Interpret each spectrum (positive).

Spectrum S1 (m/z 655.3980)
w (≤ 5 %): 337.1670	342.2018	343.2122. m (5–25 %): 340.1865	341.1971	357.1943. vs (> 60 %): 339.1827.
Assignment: Tentative composition C40H56NaO6+. Elutes at 4.5 min.

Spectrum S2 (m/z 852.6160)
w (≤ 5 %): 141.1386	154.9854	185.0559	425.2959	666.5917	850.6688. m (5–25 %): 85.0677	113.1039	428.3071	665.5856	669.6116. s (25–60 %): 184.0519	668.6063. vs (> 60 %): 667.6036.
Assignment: Tentative composition C48H87NO9P+. Estimated probability 0.52. Elutes at 8.4 min.
Assigned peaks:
- 667.6036 C45H79O3+ (loss of C3H8NO6P)

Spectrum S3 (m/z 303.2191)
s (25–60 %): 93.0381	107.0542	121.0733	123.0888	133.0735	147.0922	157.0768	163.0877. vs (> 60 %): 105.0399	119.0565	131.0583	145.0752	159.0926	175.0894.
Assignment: Fragments with one fitting formula: 147.0922 C9H11N2+. No confident formula. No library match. Elutes at 4.7 min.

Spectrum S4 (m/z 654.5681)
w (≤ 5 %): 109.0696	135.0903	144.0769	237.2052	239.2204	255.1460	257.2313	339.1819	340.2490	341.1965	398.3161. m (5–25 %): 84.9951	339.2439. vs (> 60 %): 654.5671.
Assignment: Fragments with one fitting formula: 144.0769 C5H10N3O2+. No confident formula. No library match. Elutes at 8.4 min.

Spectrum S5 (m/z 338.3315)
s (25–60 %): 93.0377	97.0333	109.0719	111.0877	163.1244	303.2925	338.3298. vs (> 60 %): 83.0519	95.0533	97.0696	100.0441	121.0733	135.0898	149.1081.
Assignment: No confident formula. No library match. Elutes at 8.8 min.

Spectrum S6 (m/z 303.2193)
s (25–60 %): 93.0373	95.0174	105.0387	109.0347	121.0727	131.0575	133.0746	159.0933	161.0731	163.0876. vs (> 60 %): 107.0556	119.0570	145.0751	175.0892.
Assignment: No confident formula. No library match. Elutes at 6.6 min.

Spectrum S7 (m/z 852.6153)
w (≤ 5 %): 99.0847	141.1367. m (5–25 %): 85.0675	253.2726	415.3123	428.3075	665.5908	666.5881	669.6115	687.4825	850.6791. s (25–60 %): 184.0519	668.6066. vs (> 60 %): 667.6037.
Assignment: Tentative composition C48H87NO9P+. Estimated probability 0.52. Elutes at 9.0 min.
Assigned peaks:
- 667.6037 C45H79O3+ (loss of C3H8NO6P)

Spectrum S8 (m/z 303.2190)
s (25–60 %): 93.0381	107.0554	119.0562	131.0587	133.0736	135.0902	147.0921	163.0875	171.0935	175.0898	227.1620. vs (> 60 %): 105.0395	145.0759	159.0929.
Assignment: Fragments with one fitting formula: 147.0921 C9H11N2+, 145.0759 C9H9N2+. No confident formula. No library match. Elutes at 3.7 min.

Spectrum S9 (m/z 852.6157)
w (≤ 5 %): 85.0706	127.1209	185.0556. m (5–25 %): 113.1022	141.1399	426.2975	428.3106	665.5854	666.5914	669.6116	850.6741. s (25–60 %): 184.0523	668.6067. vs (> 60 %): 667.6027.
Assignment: Tentative composition C48H87NO9P+. Estimated probability 0.52. Elutes at 9.8 min.
Assigned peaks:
- 426.2975 C20H45NO6P+
- 667.6027 C45H79O3+ (loss of C3H8NO6P)

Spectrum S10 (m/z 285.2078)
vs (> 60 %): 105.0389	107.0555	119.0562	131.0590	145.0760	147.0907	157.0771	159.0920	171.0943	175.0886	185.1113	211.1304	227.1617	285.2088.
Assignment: Fragments with one fitting formula: 159.0920 C10H11N2+, 145.0760 C9H9N2+. No confident formula. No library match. Elutes at 5.6 min.

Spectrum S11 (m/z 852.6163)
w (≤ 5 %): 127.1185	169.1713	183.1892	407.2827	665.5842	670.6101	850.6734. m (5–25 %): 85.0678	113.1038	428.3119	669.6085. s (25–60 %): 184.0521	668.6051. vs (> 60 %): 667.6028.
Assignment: Tentative composition C48H87NO9P+. Estimated probability 0.52. Elutes at 7.9 min.
Assigned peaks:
- 667.6028 C45H79O3+ (loss of C3H8NO6P)

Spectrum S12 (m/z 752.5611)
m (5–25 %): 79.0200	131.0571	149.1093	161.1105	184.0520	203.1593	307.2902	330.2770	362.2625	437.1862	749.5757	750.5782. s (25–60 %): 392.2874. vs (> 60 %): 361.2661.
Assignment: Tentative composition C43H79NO7P+. Class: Glycerophospholipids. Estimated probability 0.84. Elutes at 6.7 min.

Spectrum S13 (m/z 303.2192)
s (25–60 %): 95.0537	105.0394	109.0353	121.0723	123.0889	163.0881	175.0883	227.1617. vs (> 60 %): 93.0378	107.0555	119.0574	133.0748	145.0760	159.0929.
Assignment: Fragments with one fitting formula: 145.0760 C9H9N2+. No confident formula. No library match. Elutes at 5.6 min.

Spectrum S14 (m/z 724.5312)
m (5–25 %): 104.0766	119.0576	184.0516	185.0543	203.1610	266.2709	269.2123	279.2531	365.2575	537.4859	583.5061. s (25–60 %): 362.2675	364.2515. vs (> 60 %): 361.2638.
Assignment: Tentative composition C41H75NO7P+. A better scan would help confirm this. Elutes at 7.9 min.

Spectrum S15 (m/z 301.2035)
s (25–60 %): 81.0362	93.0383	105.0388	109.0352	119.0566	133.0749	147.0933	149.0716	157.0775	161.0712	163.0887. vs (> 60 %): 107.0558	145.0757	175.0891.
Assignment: Fragments with one fitting formula: 145.0757 C9H9N2+. No confident formula. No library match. Elutes at 6.7 min.

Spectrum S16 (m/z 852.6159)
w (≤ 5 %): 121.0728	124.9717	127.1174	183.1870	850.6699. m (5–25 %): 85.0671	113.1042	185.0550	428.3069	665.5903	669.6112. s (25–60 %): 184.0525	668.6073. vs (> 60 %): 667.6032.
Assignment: Tentative composition C48H87NO9P+. Estimated probability 0.52. Elutes at 7.2 min.
Assigned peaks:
- 667.6032 C45H79O3+ (loss of C3H8NO6P)

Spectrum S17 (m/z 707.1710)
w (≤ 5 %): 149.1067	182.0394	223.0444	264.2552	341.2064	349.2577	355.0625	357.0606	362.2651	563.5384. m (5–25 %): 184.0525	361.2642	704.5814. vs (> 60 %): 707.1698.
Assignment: No confident formula. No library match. Elutes at 9.2 min.

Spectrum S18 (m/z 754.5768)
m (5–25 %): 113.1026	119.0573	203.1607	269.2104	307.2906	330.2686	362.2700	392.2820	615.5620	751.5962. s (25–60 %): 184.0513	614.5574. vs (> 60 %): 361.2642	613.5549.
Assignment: Tentative composition C43H81NO7P+. Estimated probability 0.52. Elutes at 8.7 min.
Assigned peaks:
- 269.2104 C16H29O3+
- 613.5549 C41H73O3+ (loss of C2H8NO4P)

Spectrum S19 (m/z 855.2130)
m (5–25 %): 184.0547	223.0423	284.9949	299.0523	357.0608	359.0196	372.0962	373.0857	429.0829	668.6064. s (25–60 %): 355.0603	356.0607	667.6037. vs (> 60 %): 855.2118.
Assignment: Tentative composition C42H40NaO18+. Estimated probability 0.89. Elutes at 10.2 min.
Assigned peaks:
- 223.0423 C5H12NaO8+
- 299.0523 C14H12NaO6+
- 357.0608 C18H13O8+
- 372.0962 C21H17NaO5+•
- 429.0829 C21H17O10+
- 855.2118 precursor

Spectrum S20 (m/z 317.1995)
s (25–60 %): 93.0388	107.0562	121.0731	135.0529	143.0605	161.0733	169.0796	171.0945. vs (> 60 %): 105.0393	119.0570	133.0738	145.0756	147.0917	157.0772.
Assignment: Fragments with one fitting formula: 147.0917 C9H11N2+, 145.0756 C9H9N2+, 143.0605 C9H7N2+. No confident formula. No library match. Elutes at 6.5 min.

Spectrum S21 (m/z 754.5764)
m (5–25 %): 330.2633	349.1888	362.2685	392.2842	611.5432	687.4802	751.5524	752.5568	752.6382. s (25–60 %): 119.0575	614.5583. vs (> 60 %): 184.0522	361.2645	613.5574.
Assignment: A weak lead: PE O-38:4, C43H80NO7P, [M+H]+. Estimated probability 0.51. Elutes at 9.2 min.
Assigned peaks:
- 330.2633 C18H36NO4+
- 613.5574 C41H73O3+ (loss of C2H8NO4P)

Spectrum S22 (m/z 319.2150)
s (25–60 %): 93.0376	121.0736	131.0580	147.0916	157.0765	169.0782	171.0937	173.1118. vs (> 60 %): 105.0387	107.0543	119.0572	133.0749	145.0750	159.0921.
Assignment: Fragments with one fitting formula: 159.0921 C10H11N2+, 157.0765 C10H9N2+, 147.0916 C9H11N2+. No confident formula. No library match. Elutes at 4.7 min.

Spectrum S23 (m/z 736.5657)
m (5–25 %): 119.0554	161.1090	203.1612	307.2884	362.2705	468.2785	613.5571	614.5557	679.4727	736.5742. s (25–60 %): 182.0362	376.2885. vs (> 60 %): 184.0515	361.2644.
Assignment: No confident formula. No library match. Elutes at 9.5 min.

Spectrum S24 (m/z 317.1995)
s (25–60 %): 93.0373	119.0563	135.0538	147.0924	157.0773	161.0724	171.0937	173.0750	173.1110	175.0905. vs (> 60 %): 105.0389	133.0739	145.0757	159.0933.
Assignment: Fragments with one fitting formula: 145.0757 C9H9N2+. No confident formula. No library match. Elutes at 5.1 min.

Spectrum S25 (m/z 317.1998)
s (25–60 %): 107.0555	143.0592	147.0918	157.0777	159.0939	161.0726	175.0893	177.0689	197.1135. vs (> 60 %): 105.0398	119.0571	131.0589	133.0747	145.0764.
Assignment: Fragments with one fitting formula: 147.0918 C9H11N2+, 145.0764 C9H9N2+. No confident formula. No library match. Elutes at 7.7 min.

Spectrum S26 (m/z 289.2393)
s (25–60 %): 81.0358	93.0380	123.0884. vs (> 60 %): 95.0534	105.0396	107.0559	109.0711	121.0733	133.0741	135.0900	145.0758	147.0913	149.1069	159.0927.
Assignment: Fragments with one fitting formula: 149.1069 C9H13N2+, 147.0913 C9H11N2+, 145.0758 C9H9N2+. No confident formula. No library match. Elutes at 5.2 min.

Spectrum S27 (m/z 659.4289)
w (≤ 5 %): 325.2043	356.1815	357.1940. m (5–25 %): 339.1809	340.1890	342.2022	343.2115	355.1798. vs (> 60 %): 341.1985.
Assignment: Tentative composition C40H60NaO6+. This ion alone may not settle the call. Elutes at 4.7 min.

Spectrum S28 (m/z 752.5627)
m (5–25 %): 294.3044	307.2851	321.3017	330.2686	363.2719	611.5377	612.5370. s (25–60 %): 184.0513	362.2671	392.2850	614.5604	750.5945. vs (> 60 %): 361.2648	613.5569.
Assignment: No confident formula. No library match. Elutes at 8.6 min.

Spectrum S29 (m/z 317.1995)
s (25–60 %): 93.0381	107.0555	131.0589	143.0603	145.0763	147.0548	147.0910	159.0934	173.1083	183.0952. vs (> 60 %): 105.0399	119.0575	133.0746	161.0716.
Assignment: Fragments with one fitting formula: 145.0763 C9H9N2+, 143.0603 C9H7N2+. No confident formula. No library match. Elutes at 5.8 min.

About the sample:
Acquired on: maXis
Run details: method: C18 reverse phase, ESI positive, maXis; run type: blank
Dataset: Sarcophyton coral samples from Palau
Accession: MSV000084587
